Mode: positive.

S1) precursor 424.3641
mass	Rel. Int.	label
424.3654	83	C22H50NO6+ (precursor)
407.3371	49	C22H47O6+ loss of NH3
407.2529	4
239.1493	100	C10H23O6+
195.1230	3
177.1115	7
151.0953	3
133.0856	21
89.0597	13
-> Likely Laureth-5, CCCCCCCCCCCCOCCOCCOCCOCCOCCO or a close isomer (C22H46O6, [M+NH4]+). Class: Organooxygen compounds. (p = 0.78). Eluted at 103 s.
Candidates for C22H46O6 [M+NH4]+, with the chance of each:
- Laureth-5, CCCCCCCCCCCCOCCOCCOCCOCCOCCO (0.78)
- CCCCCCCCCCC(C)OCCOCCOCCOCCOCCO (0.04)
- not listed (0.18)

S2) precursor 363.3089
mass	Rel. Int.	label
363.3089	100	C20H43O5+ (precursor)
346.3055	11
328.2446	8
322.2154	35
296.2287	23
281.1806	51
195.1219	97	C8H19O5+
177.1096	12
133.0865	19
89.0586	14
-> [M+H]+ of C20H42O5; a weak lead is 3,6,9,12-Tetraoxatetracosan-1-ol, CCCCCCCCCCCCOCCOCCOCCOCCO or something close to it. This scan alone may not settle the call. (p = 0.56). Eluted at 108 s.
Candidates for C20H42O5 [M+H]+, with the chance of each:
- 3,6,9,12-Tetraoxatetracosan-1-ol, CCCCCCCCCCCCOCCOCCOCCOCCO (0.36)
- 2-[2-[2-[2-(4-methylundecoxy)ethoxy]ethoxy]ethoxy]ethanol, CCCCCCCC(C)CCCOCCOCCOCCOCCO (0.04)
- 2-[2-[2-[2-(3-methylundecoxy)ethoxy]ethoxy]ethoxy]ethanol, CCCCCCCCC(C)CCOCCOCCOCCOCCO (0.04)
- 2-[2-[2-[2-(2-methylundecoxy)ethoxy]ethoxy]ethoxy]ethanol, CCCCCCCCCC(C)COCCOCCOCCOCCO (0.03)
- 2-[2-[2-(2-dodecan-2-yloxyethoxy)ethoxy]ethoxy]ethanol, CCCCCCCCCCC(C)OCCOCCOCCOCCO (0.03)
- not listed (0.50)

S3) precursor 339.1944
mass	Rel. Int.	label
339.1930	10	C22H27O3+ (precursor)
256.9598	3
189.1265	100	C13H17O+
133.0631	42
-> Ion formula probably C22H27O3+. This scan alone may not settle the call. (p = 0.84). Eluted at 93 s.

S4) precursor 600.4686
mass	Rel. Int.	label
600.4706	100	C30H66NO10+ (precursor)
583.4459	6
540.3029	2
518.3248	15
459.2493	6
437.2067	4
415.2556	35	C18H39O10+
177.1119	5	C8H17O4+
133.0850	8	C6H13O3+
89.0599	3	C4H9O2+
-> [M+NH4]+ of C30H62O10; a weak lead is Polidocanol, CCCCCCCCCCCCOCCOCCOCCOCCOCCOCCOCCOCCOCCO or something close to it. Class: Organooxygen compounds. (p = 0.66). Eluted at 94 s.
Candidates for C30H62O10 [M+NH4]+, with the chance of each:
- Polidocanol, CCCCCCCCCCCCOCCOCCOCCOCCOCCOCCOCCOCCOCCO (0.66)
- CCCCCCCCCCC(C)OCCOCCOCCOCCOCCOCCOCCOCCOCCO (in silico) (0.03)
- not listed (0.31)

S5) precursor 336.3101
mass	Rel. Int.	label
336.3100	28	C18H42NO4+ (precursor)
319.2843	37	C18H39O4+ loss of NH3
151.0959	100	C6H15O4+
133.0847	9
89.0609	19
-> Likely Triethylene Glycol Monododecyl Ether, CCCCCCCCCCCCOCCOCCOCCO or a close isomer (C18H38O4, [M+NH4]+). Class: Organooxygen compounds. (p = 0.70). Eluted at 111 s.
Candidates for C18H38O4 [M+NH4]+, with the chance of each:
- Triethylene Glycol Monododecyl Ether, CCCCCCCCCCCCOCCOCCOCCO (0.70)
- 2-[2-[2-(10-methylundecoxy)ethoxy]ethoxy]ethanol, CC(C)CCCCCCCCCOCCOCCOCCO (0.06)
- 2-[2-[2-(3-methylundecoxy)ethoxy]ethoxy]ethanol, CCCCCCCCC(C)CCOCCOCCOCCO (0.05)
- 2-[2-[2-(9-methylundecoxy)ethoxy]ethoxy]ethanol, CCC(C)CCCCCCCCOCCOCCOCCO (0.04)
- 2-[2-[2-(5-methylundecoxy)ethoxy]ethoxy]ethanol, CCCCCCC(C)CCCCOCCOCCOCCO (0.03)
- not listed (0.12)

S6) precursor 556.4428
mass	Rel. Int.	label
556.4430	100	C28H62NO9+ (precursor)
539.4122	9	C28H59O9+ loss of NH3
526.3063	5
498.3463	24
497.3448	5
371.2289	41	C16H35O9+
184.0719	2
177.1113	5	C8H17O4+
133.0856	9	C6H13O3+
89.0600	5	C4H9O2+
-> Likely Octaethylene glycol monododecyl ether, CCCCCCCCCCCCOCCOCCOCCOCCOCCOCCOCCOCCO or a close isomer (C28H58O9, [M+NH4]+). Class: Organooxygen compounds. (p = 0.72). Eluted at 94 s.
Candidates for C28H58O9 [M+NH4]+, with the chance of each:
- Octaethylene glycol monododecyl ether, CCCCCCCCCCCCOCCOCCOCCOCCOCCOCCOCCOCCO (0.72)
- not listed (0.28)

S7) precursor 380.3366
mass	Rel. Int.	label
380.3368	53	C20H46NO5+ (precursor)
363.3110	81	C20H43O5+ loss of NH3
195.1227	100	C8H19O5+
177.1109	7
151.0964	4
133.0853	18
102.1273	8
89.0604	16
-> Likely 3,6,9,12-Tetraoxatetracosan-1-ol, CCCCCCCCCCCCOCCOCCOCCOCCO or a close isomer (C20H42O5, [M+NH4]+). Class: Organooxygen compounds. (p = 0.79). Eluted at 108 s.
Candidates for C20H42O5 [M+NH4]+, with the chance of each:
- 3,6,9,12-Tetraoxatetracosan-1-ol, CCCCCCCCCCCCOCCOCCOCCOCCO (0.79)
- 2-[2-[2-[2-(3-methylundecoxy)ethoxy]ethoxy]ethoxy]ethanol, CCCCCCCCC(C)CCOCCOCCOCCOCCO (0.04)
- not listed (0.17)

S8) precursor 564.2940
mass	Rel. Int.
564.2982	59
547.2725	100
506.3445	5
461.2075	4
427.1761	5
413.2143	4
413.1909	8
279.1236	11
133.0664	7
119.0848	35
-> Ion formula probably C33H42NO7+. This scan alone may not settle the call. Eluted at 91 s.

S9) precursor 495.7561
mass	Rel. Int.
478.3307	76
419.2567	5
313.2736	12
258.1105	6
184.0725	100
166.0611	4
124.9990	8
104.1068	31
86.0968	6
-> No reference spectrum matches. No confident formula. Fragments with one fitting formula: 104.1068 C5H14NO+, 86.0968 C5H12N+. Commonly read as 104.1068 (choline), though other structures fit. Eluted at 98 s.

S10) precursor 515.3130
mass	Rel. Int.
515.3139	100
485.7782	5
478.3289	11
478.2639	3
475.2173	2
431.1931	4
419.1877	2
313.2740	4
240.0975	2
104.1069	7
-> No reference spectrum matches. No confident formula. Fragments with one fitting formula: 104.1069 C5H14NO+. Commonly read as 104.1069 (choline), though other structures fit. Eluted at 94 s.

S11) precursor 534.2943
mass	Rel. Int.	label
534.2969	100	C24H50KNO7P+ (precursor)
516.3408	1
478.2510	1
475.2213	16	C21H41KO7P+ loss of C3H9N
184.0731	3
104.1072	3	C5H14NO+
86.0983	1
-> Likely formula C24H50NO7P ([M+K]+, ion C24H50KNO7P+). Class: Glycerophospholipids. (p = 0.83). Eluted at 94 s.

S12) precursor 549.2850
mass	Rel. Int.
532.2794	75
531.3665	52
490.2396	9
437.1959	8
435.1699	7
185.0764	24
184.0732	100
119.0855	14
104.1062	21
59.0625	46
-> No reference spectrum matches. No confident formula. Fragments with one fitting formula: 119.0855 C9H11+, 104.1062 C5H14NO+. Commonly read as 104.1062 (choline), though other structures fit. Eluted at 117 s.

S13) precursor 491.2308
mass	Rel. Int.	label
491.2356	38	C23H41O7P2+ (precursor)
435.1714	100	C19H33O7P2+ loss of C4H8
417.1501	3
379.1132	11
229.0023	40	C5H11O6P2+
183.0415	16
165.0314	10	C5H10O4P+
147.0216	2
117.0091	3
-> Ion formula probably C23H41O7P2+. Class: Benzene and substituted derivatives. (p = 0.59). Eluted at 106 s.

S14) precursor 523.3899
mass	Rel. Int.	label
521.6945	6
505.3491	66
446.2758	3
340.2930	6
185.0756	30
184.0728	100	C5H15NO4P+
124.9991	6	C2H6O4P+
105.1099	7
104.1070	23	C5H14NO+
86.0970	4
-> Ion formula probably C26H56N2O6P+. Another ion of the same compound would help confirm this. (p = 0.64). Eluted at 114 s.

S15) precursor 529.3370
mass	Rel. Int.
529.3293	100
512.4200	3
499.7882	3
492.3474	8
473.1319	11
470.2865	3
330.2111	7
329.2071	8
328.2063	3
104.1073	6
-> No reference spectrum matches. No confident formula. Fragments with one fitting formula: 104.1073 C5H14NO+. Commonly read as 104.1073 (choline), though other structures fit. Eluted at 119 s.

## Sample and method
Source: Mus musculus
Sample: material: plasma; time: 24 weeks of age; treatment: control diet; strain: C57BL/6
Dataset: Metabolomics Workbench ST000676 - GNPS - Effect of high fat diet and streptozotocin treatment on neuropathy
